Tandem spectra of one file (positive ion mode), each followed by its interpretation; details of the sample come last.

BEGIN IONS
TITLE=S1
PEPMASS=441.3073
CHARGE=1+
120.081 92 C8H10N+
156.102 56 C8H14NO2+
183.149 28 C10H19N2O+
211.144 28 C11H19N2O2+
286.108 37
286.213 39 C14H28N3O3+ (loss of C8H13NO2)
381.286 54 C20H37N4O3+ (loss of C2H4O2)
388.139 30
406.150 100
441.307 78 C22H41N4O5+ (precursor)
END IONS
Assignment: Ion formula probably C22H41N4O5+. Eluted at 176 s.

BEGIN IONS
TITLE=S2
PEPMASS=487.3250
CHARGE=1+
120.081 2 C8H10N+
129.102 2 C6H13N2O+
160.097 4 C7H14NO3+
166.086 2 C9H12NO2+
202.119 11 C8H16N3O3+
211.144 4 C11H19N2O2+
244.093 3 C9H14N3O5+
298.177 3 C14H24N3O4+ (loss of C8H19N3O2)
315.203 8 C14H27N4O4+ (loss of C8H16N2O2)
487.324 100 C22H43N6O6+ (precursor)
END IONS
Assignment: C22H43N6O6+; most likely C22H42N6O6 as [M+H]+. No structure assigned. Eluted at 153 s.

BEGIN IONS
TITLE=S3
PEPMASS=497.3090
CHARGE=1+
110.071 52 C5H8N3+
170.081 49 C8H12NO3+
212.103 80 C9H14N3O3+
251.151 28 C12H19N4O2+
269.161 82 C12H21N4O3+
366.178 26 C16H24N5O5+ (loss of C7H17NO)
409.292 37 C20H37N6O3+ (loss of C3H4O3)
435.308 23 C22H39N6O3+ (loss of CH2O3)
479.298 46 C23H39N6O5+ (loss of H2O)
497.309 100 C23H41N6O6+ (precursor)
END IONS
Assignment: Ion formula probably C23H41N6O6+. This scan alone may not settle the call. Eluted at 159 s.

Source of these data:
Organism: Kitasatospora sp. OK780
Instrument: Q Exactive
Sample metadata: extract: methanol-water (1:1); medium: R2A; material: culture supernatant; strain: Kitasatospora sp. OK780; method: C18 reverse phase, positive mode, Q Exactive
Dataset: Populus trees 153 microbial isolates
